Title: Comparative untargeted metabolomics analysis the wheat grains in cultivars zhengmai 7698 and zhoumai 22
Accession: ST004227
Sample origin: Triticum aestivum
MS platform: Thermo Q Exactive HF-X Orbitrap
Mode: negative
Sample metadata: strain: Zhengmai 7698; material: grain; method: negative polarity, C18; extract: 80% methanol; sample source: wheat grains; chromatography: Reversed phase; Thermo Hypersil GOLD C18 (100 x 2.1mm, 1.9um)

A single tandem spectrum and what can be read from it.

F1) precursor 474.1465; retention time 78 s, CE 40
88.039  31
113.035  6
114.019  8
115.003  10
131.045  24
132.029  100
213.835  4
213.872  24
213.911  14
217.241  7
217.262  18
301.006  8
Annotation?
Formula candidates: C29H20N3O4-, score 0.22.
